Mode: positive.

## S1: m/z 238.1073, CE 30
(69.070,5.3) C5H9+,(71.049,10.5) C4H7O+,(81.070,21.1) C6H9+,(93.070,9.2) C7H9+,(95.085,5.8) C7H11+,(97.065,3.9),(99.080,14.2) C6H11O+,(105.070,6.7) C8H9+,(107.086,7.6) C8H11+,(109.065,7.8) C7H9O+,(109.101,10.1) C8H13+,(119.086,4.9) C9H11+,(120.081,100.0) C8H10N+,(121.084,4.8),(121.101,5.8) C9H13+,(123.117,3.9),(127.075,9.9) C7H11O2+,(127.112,15.1),(131.085,3.9),(133.101,15.7) C10H13+,(145.101,6.5) C11H13+ (loss of CH3NO4),(151.112,24.5) C10H15O+ (loss of C2HNO3),(155.107,6.0) C9H15O2+ (loss of C3HNO2),(159.117,4.2),(166.086,12.4) C9H12NO2+ (loss of C3H4O2),(192.102,45.2) C11H14NO2+ (loss of CH2O2),(219.138,3.9),(219.174,6.2)
Call: Tentatively N-lactoyl-phenylalanine, CC(O)C(=O)NC(Cc1ccccc1)C(=O)O (C12H15NO4, [M+H]+). Class: Carboxylic acids and derivatives. Estimated probability 0.55. Retention time: 181 s.
Structure candidates for C12H15NO4 [M+H]+, most likely first: N-lactoyl-phenylalanine, CC(O)C(=O)NC(Cc1ccccc1)C(=O)O 55%; 3-hydroxypropionyl phenylalanine, O=C(CCO)NC(Cc1ccccc1)C(=O)O 3%; something else 42%

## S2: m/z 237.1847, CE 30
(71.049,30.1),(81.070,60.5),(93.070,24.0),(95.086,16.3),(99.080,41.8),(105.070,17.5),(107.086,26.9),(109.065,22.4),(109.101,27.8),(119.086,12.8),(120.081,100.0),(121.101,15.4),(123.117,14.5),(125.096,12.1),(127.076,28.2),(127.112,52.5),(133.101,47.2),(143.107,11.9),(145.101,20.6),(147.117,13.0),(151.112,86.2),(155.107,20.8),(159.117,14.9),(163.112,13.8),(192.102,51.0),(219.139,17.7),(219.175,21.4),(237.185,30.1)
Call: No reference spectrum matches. Formula: undetermined. Losses from the precursor: H2O to 219.175. Small ions: 163.112 C11H15O+, 155.107 C9H15O2+, 151.112 C10H15O+, 147.117 C11H15+, 143.107 C8H15O2+, 133.101 C10H13+, 127.112 C8H15O+, 127.076 C7H11O2+, 125.096 C8H13O+, 123.117 C9H15+, 121.101 C9H13+, 119.086 C9H11+, 109.101 C8H13+, 109.065 C7H9O+, 107.086 C8H11+, 105.070 C8H9+, 99.080 C6H11O+, 95.086 C7H11+, 93.070 C7H9+, 81.070 C6H9+, 71.049 C4H7O+. Retention time: 182 s.

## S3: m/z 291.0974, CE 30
(130.065,55.9) C9H8N+,(136.062,4.5),(146.060,6.4) C9H8NO+,(159.092,45.5) C10H11N2+,(170.060,12.3) C11H8NO+,(184.076,13.3) C12H10NO+,(185.071,20.0) C11H9N2O+,(187.087,5.3) C11H11N2O+,(188.071,51.0) C11H10NO2+,(189.074,3.6),(200.071,7.0) C12H10NO2+ (loss of C2H5NO3),(201.102,15.1) C12H13N2O+ (loss of C2H2O4),(227.082,54.7) C13H11N2O2+ (loss of CH2O2 + H2O),(231.078,5.1),(245.092,100.0) C13H13N2O3+ (loss of CH2O2),(246.095,6.2),(255.076,3.7),(273.087,11.5) C14H13N2O4+ (loss of H2O)
Call: Tentatively Malonyltryptophan, O=C(O)CC(=O)NC(Cc1c[nH]c2ccccc12)C(=O)O (C14H14N2O5, [M+H]+). Class: Carboxylic acids and derivatives. Estimated probability 0.67. Retention time: 182 s.
Structure candidates for C14H14N2O5 [M+H]+, most likely first: Malonyltryptophan, O=C(O)CC(=O)NC(Cc1c[nH]c2ccccc12)C(=O)O 67%; something else 33%

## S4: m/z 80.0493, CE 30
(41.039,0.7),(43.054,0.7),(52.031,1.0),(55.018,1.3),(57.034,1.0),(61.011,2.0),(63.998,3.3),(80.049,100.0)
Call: Ion formula probably C5H6N+. Retention time: 183 s.

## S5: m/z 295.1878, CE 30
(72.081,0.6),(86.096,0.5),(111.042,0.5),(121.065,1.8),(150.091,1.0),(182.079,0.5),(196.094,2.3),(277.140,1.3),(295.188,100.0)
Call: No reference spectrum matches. Formula: undetermined. Small ions: 86.096 C5H12N+, 72.081 C4H10N+. Retention time: 184 s.

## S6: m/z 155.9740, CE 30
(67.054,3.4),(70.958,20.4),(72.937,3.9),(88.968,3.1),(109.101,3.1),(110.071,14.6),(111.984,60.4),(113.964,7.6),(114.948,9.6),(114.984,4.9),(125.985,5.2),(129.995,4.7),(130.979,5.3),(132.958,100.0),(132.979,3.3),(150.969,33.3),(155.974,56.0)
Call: Likely inorganic or metal-containing ion. Estimated probability 0.80. Retention time: 185 s.

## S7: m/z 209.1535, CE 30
(55.018,27.5) C3H3O+,(55.054,18.9) C4H7+,(81.070,17.1) C6H9+,(83.049,40.2) C5H7O+,(83.085,18.0) C6H11+,(93.033,15.6) C6H5O+,(93.070,18.5) C7H9+,(95.085,20.0) C7H11+,(97.065,16.6) C6H9O+,(106.041,17.5) C7H6O+•,(107.085,24.3) C8H11+,(109.101,18.7) C8H13+,(121.065,37.4) C8H9O+ (loss of C5H12O),(121.101,20.5) C9H13+ (loss of C4H8O2),(125.060,14.4) C7H9O2+ (loss of C6H12),(125.096,14.7) C8H13O+ (loss of C5H8O),(133.101,13.1) C10H13+ (loss of C3H8O2),(149.060,60.4),(149.096,40.4) C10H13O+ (loss of C3H8O),(149.132,20.3) C11H17+ (loss of C2H4O2),(151.112,43.7) C10H15O+ (loss of C3H6O),(153.091,25.7) C9H13O2+ (loss of C4H8),(167.143,44.1) C11H19O+ (loss of C2H2O),(173.133,17.4) C13H17+ (loss of 2 H2O),(177.055,53.7),(181.086,19.4),(191.143,38.2) C13H19O+ (loss of H2O),(209.154,100.0) C13H21O2+ precursor
Call: C13H21O2+; most likely C13H20O2 as [M+H]+. No structure assigned. Estimated probability 0.87. Retention time: 186 s.

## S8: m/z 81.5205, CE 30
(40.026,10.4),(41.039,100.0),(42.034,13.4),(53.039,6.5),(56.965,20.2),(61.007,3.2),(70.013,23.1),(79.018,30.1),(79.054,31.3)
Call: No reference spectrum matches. Formula: undetermined. The spectrum may be mixed. Retention time: 186 s.

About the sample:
Organism or sample type: Medicago sativa (alfalfa silage)
MS platform: Thermo Orbitrap Exploris 120
Treatment: no inoculation (water spray control)
Method: positive mode
Material: alfalfa silage
Sample metadata: chromatography: Reversed phase; Phenomenex Kinetex HILIC (50 x 2.1 mm, 2.6 μm); sample source: CK Silage; factor: No inoculation
Data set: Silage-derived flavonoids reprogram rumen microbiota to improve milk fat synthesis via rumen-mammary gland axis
